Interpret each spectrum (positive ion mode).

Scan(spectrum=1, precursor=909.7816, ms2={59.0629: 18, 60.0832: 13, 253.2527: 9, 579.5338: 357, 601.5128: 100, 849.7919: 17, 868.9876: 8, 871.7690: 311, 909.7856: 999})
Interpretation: Best ion formula, uncertain: C57H106NaO6+. It comes off at 10.9 min.
Assigned peaks: 579.5338 C37H71O4+; 849.7919 C54H105O6+ loss of C3HNa; 909.7856 precursor

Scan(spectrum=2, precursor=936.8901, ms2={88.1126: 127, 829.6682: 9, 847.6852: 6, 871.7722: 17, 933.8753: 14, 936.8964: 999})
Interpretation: Best ion formula, uncertain: C59H118NO6+. Class: Glycerolipids. This scan alone may not settle the call. It comes off at 10.9 min.

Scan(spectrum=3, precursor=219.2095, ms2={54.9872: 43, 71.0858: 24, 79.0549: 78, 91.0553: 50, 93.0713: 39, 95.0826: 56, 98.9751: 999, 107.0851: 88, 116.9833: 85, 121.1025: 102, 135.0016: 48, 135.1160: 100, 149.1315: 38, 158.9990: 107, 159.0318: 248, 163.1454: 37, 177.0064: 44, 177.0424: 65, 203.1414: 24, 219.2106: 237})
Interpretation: Best ion formula, uncertain: C16H27+. This spectrum alone may not be enough to confirm it. Much of the strong signal is not assigned to this ion. It comes off at 11.1 min.

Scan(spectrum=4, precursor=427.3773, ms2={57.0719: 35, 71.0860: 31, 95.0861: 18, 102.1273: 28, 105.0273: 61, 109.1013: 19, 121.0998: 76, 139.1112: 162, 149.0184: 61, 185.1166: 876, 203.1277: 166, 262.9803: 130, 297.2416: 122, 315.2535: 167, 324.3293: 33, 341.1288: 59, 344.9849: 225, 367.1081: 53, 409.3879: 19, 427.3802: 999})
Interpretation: Ranked ion formulas (unconfirmed): C26H51O4+ (53% of fragment height). Top candidate: [M+H]+ of C26H50O4. If C26H51O4+: peaks explained: 315.2535 C18H35O4+, 297.2416 C18H33O3+, 203.1277 C10H19O4+, 185.1166 C10H17O3+, 139.1112 C9H15O+, 121.0998 C9H13+. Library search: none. It comes off at 12.2 min.

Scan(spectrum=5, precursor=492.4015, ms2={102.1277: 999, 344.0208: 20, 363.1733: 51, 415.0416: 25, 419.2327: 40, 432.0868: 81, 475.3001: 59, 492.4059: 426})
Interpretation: Fragments with one fitting formula: 102.1277 C6H16N+. Ranked ion formulas (unconfirmed): C30H54NO4+ (45% of fragment height). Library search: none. It comes off at 11.6 min.

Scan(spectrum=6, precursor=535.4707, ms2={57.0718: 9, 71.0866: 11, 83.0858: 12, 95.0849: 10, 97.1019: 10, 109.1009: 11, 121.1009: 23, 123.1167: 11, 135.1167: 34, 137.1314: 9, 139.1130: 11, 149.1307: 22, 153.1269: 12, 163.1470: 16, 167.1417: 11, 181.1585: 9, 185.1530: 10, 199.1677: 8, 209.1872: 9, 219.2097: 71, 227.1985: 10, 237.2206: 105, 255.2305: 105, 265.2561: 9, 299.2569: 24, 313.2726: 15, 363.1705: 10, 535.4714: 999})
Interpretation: Best ion formula, uncertain: C34H63O4+. It comes off at 10.1 min.
Assigned peaks: 83.0858 C6H11+; 95.0849 C7H11+; 109.1009 C8H13+; 121.1009 C9H13+; 123.1167 C9H15+; 135.1167 C10H15+; 137.1314 C10H17+; 153.1269 C10H17O+; 163.1470 C12H19+; 167.1417 C11H19O+; 181.1585 C12H21O+; 185.1530 C11H21O2+; 199.1677 C12H23O2+; 219.2097 C16H27+; 227.1985 C14H27O2+; 237.2206 C16H29O+; 255.2305 C16H31O2+; 299.2569 C18H35O3+; 313.2726 C19H37O3+; 535.4714 precursor

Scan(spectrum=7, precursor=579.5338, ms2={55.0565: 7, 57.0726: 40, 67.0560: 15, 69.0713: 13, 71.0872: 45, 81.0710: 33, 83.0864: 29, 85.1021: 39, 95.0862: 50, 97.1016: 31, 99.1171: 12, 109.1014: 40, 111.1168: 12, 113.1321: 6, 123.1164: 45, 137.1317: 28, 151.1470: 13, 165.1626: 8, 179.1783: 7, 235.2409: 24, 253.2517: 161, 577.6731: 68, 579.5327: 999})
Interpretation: Best ion formula, uncertain: C37H71O4+. It comes off at 10.9 min.
Assigned peaks: 97.1016 C7H13+; 99.1171 C7H15+; 109.1014 C8H13+; 111.1168 C8H15+; 123.1164 C9H15+; 137.1317 C10H17+; 151.1470 C11H19+; 165.1626 C12H21+; 179.1783 C13H23+; 235.2409 C17H31+; 253.2517 C17H33O+; 579.5327 precursor

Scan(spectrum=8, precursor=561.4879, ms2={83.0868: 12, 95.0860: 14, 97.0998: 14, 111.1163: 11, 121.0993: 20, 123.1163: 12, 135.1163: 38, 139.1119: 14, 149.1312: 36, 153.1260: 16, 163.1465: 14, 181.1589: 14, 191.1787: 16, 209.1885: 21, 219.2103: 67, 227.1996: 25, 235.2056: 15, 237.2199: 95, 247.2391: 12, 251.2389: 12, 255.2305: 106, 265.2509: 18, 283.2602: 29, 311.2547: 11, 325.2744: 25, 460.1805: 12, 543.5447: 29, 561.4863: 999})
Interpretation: Best ion formula, uncertain: C36H65O4+. It comes off at 10.1 min.
Assigned peaks: 95.0860 C7H11+; 97.0998 C7H13+; 111.1163 C8H15+; 123.1163 C9H15+; 135.1163 C10H15+; 139.1119 C9H15O+; 149.1312 C11H17+; 153.1260 C10H17O+; 163.1465 C12H19+; 181.1589 C12H21O+; 191.1787 C14H23+; 209.1885 C14H25O+; 219.2103 C16H27+; 227.1996 C14H27O2+; 235.2056 C16H27O+; 237.2199 C16H29O+; 255.2305 C16H31O2+; 265.2509 C18H33O+; 283.2602 C18H35O2+; 561.4863 precursor

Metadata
Material: lipid standards
Method: QTOF positive mode
Run type: standard
Data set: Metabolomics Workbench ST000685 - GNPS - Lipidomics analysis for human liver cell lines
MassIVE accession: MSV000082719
